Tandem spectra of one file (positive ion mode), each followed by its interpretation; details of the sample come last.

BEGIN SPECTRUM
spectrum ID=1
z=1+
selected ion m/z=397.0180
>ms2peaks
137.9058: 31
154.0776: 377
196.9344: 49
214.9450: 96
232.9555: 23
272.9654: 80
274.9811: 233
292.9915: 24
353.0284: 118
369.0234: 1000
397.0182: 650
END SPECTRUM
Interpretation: Precursor loses CO to 369.0234, CO2 to 353.0284. Formula candidates: C19H14BrN2O3+ (93% of fragment height). RT 289 s.

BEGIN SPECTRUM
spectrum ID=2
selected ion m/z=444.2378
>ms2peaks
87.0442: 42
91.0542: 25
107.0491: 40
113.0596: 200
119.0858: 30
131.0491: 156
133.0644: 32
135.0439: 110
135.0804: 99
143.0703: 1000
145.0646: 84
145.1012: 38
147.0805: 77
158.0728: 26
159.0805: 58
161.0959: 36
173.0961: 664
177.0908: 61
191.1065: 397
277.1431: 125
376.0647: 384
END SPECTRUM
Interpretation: [M+NH4]+ of C25H30O6; best candidate, uncertain: C=C(C)C(=O)OCC(O)COc1ccc(C(C)(C)c2ccc(OCC3CO3)cc2)cc1. Likely class: Benzene and substituted derivatives. RT 302 s.
Possible structures for C25H30O6 [M+NH4]+ (probability): C=C(C)C(=O)OCC(O)COc1ccc(C(C)(C)c2ccc(OCC3CO3)cc2)cc1 (0.69) | not listed (0.31)
Fragment ions: m/z 277.1431 C16H21O4+ (C9H13NO2 lost) | m/z 191.1065 C12H15O2+ | m/z 177.0908 C11H13O2+ | m/z 173.0961 C12H13O+ | m/z 159.0805 C11H11O+ | m/z 147.0805 C10H11O+ | m/z 145.0646 C10H9O+ | m/z 143.0703 C7H11O3+ | m/z 135.0804 C9H11O+ | m/z 135.0439 C8H7O2+ | m/z 131.0491 C9H7O+ | m/z 113.0596 C6H9O2+ | m/z 87.0442 C4H7O2+

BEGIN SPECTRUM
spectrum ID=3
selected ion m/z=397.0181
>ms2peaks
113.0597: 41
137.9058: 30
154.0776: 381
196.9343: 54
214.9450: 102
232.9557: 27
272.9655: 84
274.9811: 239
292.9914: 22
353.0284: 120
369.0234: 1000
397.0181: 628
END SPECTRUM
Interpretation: Precursor loses CO to 369.0234, CO2 to 353.0284. Formula candidates: C19H14BrN2O3+ (91% of fragment height). RT 304 s.

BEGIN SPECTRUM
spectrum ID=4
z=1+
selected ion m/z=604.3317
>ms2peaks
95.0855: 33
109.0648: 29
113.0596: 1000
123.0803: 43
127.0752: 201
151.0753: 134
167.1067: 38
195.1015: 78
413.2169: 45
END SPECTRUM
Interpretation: Likely formula C29H46O12 ([M+NH4]+, ion C29H50NO12+). RT 307 s.
Fragment ions: m/z 413.2169 C21H33O8+ (C8H17NO4 lost) | m/z 195.1015 C11H15O3+ | m/z 151.0753 C9H11O2+ | m/z 127.0752 C7H11O2+ | m/z 123.0803 C8H11O+ | m/z 113.0596 C6H9O2+

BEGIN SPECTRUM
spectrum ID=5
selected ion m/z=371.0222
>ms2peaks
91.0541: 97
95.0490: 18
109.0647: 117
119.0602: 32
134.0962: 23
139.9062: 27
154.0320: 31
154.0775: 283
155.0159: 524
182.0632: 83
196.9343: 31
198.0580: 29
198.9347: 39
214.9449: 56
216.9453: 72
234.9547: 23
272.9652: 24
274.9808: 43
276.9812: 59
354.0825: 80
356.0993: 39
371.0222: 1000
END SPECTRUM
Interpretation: Reads as inorganic or metal-containing ion. This scan alone may not settle the call. RT 310 s.

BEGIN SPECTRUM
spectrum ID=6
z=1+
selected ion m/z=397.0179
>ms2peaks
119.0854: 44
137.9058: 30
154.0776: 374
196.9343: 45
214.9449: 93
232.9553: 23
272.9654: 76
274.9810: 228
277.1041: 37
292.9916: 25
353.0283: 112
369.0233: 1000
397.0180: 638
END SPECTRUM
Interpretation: Precursor loses CO to 369.0233, CO2 to 353.0283. Formula candidates: C19H14BrN2O3+ (89% of fragment height). RT 311 s.

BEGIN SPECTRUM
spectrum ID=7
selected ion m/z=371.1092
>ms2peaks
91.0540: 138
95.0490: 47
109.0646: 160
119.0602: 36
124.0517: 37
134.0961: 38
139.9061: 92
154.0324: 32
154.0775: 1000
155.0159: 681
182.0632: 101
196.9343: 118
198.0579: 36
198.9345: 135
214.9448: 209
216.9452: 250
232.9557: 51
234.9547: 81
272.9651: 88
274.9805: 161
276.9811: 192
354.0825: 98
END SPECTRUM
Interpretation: Likely formula C16H19NO4S2 ([M+NH4]+, ion C16H23N2O4S2+). Likely class: Benzene and substituted derivatives. This scan alone may not settle the call. RT 318 s.
Possible structures for C16H19NO4S2 [M+NH4]+ (probability): CCN(S(=O)(=O)c1ccc(C)cc1)S(=O)(=O)c1ccc(C)cc1 (0.39) | CCN(S(=O)(=O)c1ccccc1C)S(=O)(=O)c1ccccc1C (0.08) | not listed (0.53)
Fragment ions: m/z 354.0825 C16H20NO4S2+ (NH3 lost) | m/z 182.0632 C9H12NOS+ (C7H11NO3S lost) | m/z 155.0159 C7H7O2S+ | m/z 154.0775 C12H10+• | m/z 109.0646 C7H9O+ | m/z 95.0490 C6H7O+ | m/z 91.0540 C7H7+

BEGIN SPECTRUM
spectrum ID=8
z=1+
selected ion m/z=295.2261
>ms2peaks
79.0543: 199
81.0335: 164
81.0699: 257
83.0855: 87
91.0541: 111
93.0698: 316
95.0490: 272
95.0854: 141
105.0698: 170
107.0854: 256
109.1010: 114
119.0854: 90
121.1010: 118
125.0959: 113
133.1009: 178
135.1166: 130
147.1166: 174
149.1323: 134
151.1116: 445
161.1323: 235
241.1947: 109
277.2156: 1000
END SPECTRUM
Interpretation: Tentatively the lipid FA 18:3;O (C18H30O3, [M+H]+). RT 322 s.
Fragment ions: m/z 277.2156 C18H29O2+ (H2O lost) | m/z 241.1947 C18H25+ (3 H2O lost) | m/z 161.1323 C12H17+ (C6H14O3 lost) | m/z 151.1116 C10H15O+ (C8H16O2 lost) | m/z 149.1323 C11H17+ (C7H14O3 lost) | m/z 147.1166 C11H15+ (C7H16O3 lost) | m/z 135.1166 C10H15+ (C8H16O3 lost) | m/z 133.1009 C10H13+ (C8H18O3 lost) | m/z 125.0959 C8H13O+ (C10H18O2 lost) | m/z 121.1010 C9H13+ (C9H18O3 lost) | m/z 119.0854 C9H11+ (C9H20O3 lost) | m/z 109.1010 C8H13+ (C10H18O3 lost) | m/z 107.0854 C8H11+ (C10H20O3 lost) | m/z 105.0698 C8H9+ (C10H22O3 lost) | m/z 95.0854 C7H11+ | m/z 95.0490 C6H7O+ | m/z 93.0698 C7H9+ | m/z 91.0541 C7H7+ | m/z 83.0855 C6H11+ | m/z 81.0699 C6H9+ | m/z 81.0335 C5H5O+ | m/z 79.0543 C6H7+

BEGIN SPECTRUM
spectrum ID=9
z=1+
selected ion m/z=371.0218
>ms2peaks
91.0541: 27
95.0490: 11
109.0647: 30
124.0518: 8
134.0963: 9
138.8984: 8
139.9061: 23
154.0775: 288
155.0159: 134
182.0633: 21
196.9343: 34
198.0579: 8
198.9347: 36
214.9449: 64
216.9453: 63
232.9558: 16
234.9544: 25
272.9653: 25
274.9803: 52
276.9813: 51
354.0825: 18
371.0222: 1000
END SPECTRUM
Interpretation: Small ions: 109.0647 C7H9O+, 91.0541 C7H7+. RT 323 s.

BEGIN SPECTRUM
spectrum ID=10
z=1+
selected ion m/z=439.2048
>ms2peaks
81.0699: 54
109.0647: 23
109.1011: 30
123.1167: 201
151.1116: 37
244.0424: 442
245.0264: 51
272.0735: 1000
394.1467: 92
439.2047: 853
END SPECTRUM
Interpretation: Tentative composition C25H31N2O3S+. RT 325 s.
Fragment ions: m/z 439.2047 C25H31N2O3S+ precursor | m/z 394.1467 C23H24NO3S+ (C2H7N lost) | m/z 272.0735 C15H14NO2S+ (C10H17NO lost) | m/z 245.0264 C13H9O3S+ (C12H22N2 lost) | m/z 244.0424 C13H10NO2S+ (C12H21NO lost) | m/z 123.1167 C9H15+ | m/z 81.0699 C6H9+

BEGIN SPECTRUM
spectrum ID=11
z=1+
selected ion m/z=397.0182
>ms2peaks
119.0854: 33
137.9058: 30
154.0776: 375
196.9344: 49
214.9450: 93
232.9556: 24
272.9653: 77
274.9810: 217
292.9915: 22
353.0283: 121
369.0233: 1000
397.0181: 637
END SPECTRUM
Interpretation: Precursor loses CO to 369.0233, CO2 to 353.0283. RT 325 s.

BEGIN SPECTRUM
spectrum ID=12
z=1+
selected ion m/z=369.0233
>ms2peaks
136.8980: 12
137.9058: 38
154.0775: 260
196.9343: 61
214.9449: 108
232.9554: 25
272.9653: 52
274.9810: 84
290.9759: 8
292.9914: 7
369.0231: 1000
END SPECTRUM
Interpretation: Reads as inorganic or metal-containing ion. RT 331 s.

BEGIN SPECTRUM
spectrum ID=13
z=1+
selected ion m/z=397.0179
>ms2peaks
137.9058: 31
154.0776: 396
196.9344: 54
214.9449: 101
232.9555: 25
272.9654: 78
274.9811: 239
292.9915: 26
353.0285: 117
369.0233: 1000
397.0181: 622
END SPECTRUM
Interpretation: Precursor loses CO to 369.0233, CO2 to 353.0285. Formula candidates: C19H14BrN2O3+ (93% of fragment height). RT 332 s.

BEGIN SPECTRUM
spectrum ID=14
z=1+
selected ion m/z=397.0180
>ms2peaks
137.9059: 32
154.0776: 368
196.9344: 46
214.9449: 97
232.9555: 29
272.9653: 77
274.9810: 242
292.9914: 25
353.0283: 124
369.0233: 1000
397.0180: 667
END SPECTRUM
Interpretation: Precursor loses CO to 369.0233, CO2 to 353.0283. Formula candidates: C19H14BrN2O3+ (93% of fragment height). RT 340 s.

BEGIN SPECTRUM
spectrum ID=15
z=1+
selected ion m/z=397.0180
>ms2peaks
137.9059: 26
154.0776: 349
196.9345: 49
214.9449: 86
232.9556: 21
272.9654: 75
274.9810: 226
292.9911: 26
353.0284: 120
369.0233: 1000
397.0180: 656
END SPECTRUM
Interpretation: Precursor loses CO to 369.0233, CO2 to 353.0284. Formula candidates: C19H14BrN2O3+ (96% of fragment height). RT 346 s.

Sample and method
Organism or sample type: Homo sapiens
Instrument: Q Exactive
Extract: methanol-water (1:1)
Method: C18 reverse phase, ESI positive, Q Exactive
Material: tooth powder
Clinical group: no disease reported
Title: phase2 1000 teeth
